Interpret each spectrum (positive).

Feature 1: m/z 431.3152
151.0744 59 C9H11O2+
161.1324 62 C12H17+
191.1042 37
253.1951 44 C19H25+ (C8H18O4 lost)
271.2041 100 C19H27O+ (C8H16O3 lost)
272.2088 26
289.2144 41 C19H29O2+ (C8H14O2 lost)
413.3050 45 C27H41O3+ (H2O lost)
414.3063 34
431.3151 62 C27H43O4+ (precursor)
What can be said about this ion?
Likely formula C27H42O4 ([M+H]+, ion C27H43O4+). (p = 0.86). RT 8.0 min.
Possible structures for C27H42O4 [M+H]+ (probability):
  1beta-Hydroxycrabbogenin, C=C1CCC2(OC1)OC1CC3C4CCC5CC(O)CC(O)C5(C)C4CCC3(C)C1C2C, p=0.12
  CC1C2C(CC3C4CCC5CC(O)CCC5(C)C4C=CC32C)OC12CCC(C)(O)CO2, p=0.05
  Nuatigenin, CC1C2C(CC3C4CC=C5CC(O)CCC5(C)C4CCC32C)OC12CCC(C)(CO)O2, p=0.04
  something else, p=0.79

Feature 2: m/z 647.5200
335.2550 100
336.2574 17
337.2686 17 C19H38NaO3+
Annotation?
Ion formula probably C38H72NaO6+. (p = 0.65). RT 9.8 min.

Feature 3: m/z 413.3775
149.0959 100 C10H13O+
150.0975 18
161.0963 7 C11H13O+
163.1098 5
174.1046 8
175.1124 6 C12H15O+
189.1275 64 C13H17O+
190.1301 11
203.1434 6 C14H19O+
413.3761 16 C29H49O+ (precursor)
Identity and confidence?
[M+H-H2O]+ of C29H50O2; a weak lead is alpha-Tocopherol, Cc1c(C)c2c(c(C)c1O)CCC(C)(CCCC(C)CCCC(C)CCCC(C)C)O2 or something close to it. Class: Prenol lipids. (p = 0.60). RT 9.3 min.
Possible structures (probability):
  alpha-Tocopherol, Cc1c(C)c2c(c(C)c1O)CCC(C)(CCCC(C)CCCC(C)CCCC(C)C)O2 as [M+H-H2O]+, p=0.60
  2,5,7,8-tetramethyl-2-(4,8,12-trimethyltridecyl)chromene, Cc1cc(C)c2c(c1C)OC(C)(CCCC(C)CCCC(C)CCCC(C)C)C=C2 as [M+H]+ (in silico), p=0.04
  2-hexadecyl-2,5,7,8-tetramethyl-3,4-dihydrochromen-6-ol, CCCCCCCCCCCCCCCCC1(C)CCc2c(C)c(O)c(C)c(C)c2O1 as [M+H-H2O]+, p=0.03
  Cc1cc(C)c2c(c1C)OC(C)(CCCC(C)CCCC(C)CCCC(C)C)C(O)C2 as [M+H-H2O]+, p=0.03
  Cc1c(C)c2c(c(C)c1O)CC(C)(CCCC(C)CCCC(C)CCCC(C)C)OC2 as [M+H-H2O]+, p=0.03
  something else, p=0.27

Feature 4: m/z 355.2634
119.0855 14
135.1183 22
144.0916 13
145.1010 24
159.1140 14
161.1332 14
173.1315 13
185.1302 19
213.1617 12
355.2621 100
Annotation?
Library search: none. Formula: undetermined. Low-mass fragments fit 173.1315 C13H17+, 145.1010 C11H13+, 119.0855 C9H11+. RT 8.2 min.

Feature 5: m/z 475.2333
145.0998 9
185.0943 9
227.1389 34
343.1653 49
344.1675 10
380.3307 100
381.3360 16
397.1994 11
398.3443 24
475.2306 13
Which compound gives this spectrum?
The ion is C26H35O8+. This scan alone may not settle the call. Some main peaks are unassigned, so the spectrum may be mixed. RT 4.6 min.

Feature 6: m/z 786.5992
184.0726 100 C5H15NO4P+
185.0776 14
265.2482 5
339.2153 3
355.2661 6
373.2745 4
504.3438 4 C26H51NO6P+
782.5657 7
783.5682 4
786.5988 42 C44H85NO8P+ (precursor)
What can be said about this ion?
The ion is C44H85NO8P+. Class: Glycerophospholipids. This scan alone may not settle the call. (p = 0.90). RT 9.3 min.

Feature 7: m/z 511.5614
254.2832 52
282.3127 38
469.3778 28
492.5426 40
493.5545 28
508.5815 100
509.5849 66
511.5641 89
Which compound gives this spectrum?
Ion formula probably C34H72NO+. What was isolated is the M+1 isotope of that ion. RT 13.2 min.

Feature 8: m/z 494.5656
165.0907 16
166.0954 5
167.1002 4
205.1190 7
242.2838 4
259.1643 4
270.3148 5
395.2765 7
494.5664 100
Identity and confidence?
Ion formula probably C34H72N+. RT 9.9 min.

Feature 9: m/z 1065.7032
138.0548 22 C7H8NO2+
168.0648 18 C8H10NO3+
204.0866 66 C8H14NO5+
264.2681 100 C18H34N+
265.2718 18
366.1399 18 C14H24NO10+
520.5067 47
521.5101 25
528.1926 16
538.5193 25
What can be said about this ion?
[M+H]+ of C54H100N2O18; a weak lead is CCCCCCCCCCCCCC=CC(O)C(COC1OC(CO)C(OC2OC(CO)C(O)C(OC3OC(CO)C(O)C(O)C3NC(C)=O)C2O)C(O)C1O)NC(=O)CCCCCCCCCCCCCCC or something close to it. Class: Sphingolipids. (p = 0.53). RT 11.1 min.
Possible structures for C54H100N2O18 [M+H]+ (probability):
  CCCCCCCCCCCCCC=CC(O)C(COC1OC(CO)C(OC2OC(CO)C(O)C(OC3OC(CO)C(O)C(O)C3NC(C)=O)C2O)C(O)C1O)NC(=O)CCCCCCCCCCCCCCC, p=0.18
  GA2 d18:1/16:0, CCCCCCCCCCCCCC=CC(O)C(COC1OC(CO)C(OC2OC(CO)C(OC3OC(CO)C(O)C(O)C3NC(C)=O)C(O)C2O)C(O)C1O)NC(=O)CCCCCCCCCCCCCCC, p=0.17
  something else, p=0.65

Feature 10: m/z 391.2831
111.0786 7
137.0596 100 C8H9O2+
138.0633 24
163.0781 10
177.0905 70 C11H13O2+
178.0932 9
191.1056 17 C12H15O2+
355.2600 12 C24H35O2+ (2 H2O lost)
373.2729 37 C24H37O3+ (H2O lost)
374.2809 21 C24H38O3+•
What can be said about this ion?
Likely formula C24H38O4 ([M+H]+, ion C24H39O4+). (p = 0.79). RT 8.3 min.
Possible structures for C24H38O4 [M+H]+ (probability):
  Cc1cc(O)cc2c1OC(C)(CCCC(C)CCCC(C)CCC(=O)O)CC2 (in silico), p=0.10
  something else, p=0.90

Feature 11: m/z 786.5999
184.0735 100 C5H15NO4P+
185.0773 8
186.0757 5
298.2709 5
312.2867 7
524.5023 35 C33H66NO3+
525.5040 21 C37H65O+
526.5129 7
784.5905 4
786.5978 30
Which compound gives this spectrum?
Ion formula probably C44H85NO8P+. This scan alone may not settle the call. (p = 0.79). RT 10.5 min.

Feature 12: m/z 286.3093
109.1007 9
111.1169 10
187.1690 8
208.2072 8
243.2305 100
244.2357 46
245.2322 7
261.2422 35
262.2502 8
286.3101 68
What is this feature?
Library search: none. Formula: undetermined. RT 9.3 min.

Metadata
Organism or sample type: Homo sapiens
Instrument: maXis
Study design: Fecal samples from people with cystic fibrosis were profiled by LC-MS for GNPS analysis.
Clinical group: cystic fibrosis
Material: feces
Data set: CF Fecal study
Repository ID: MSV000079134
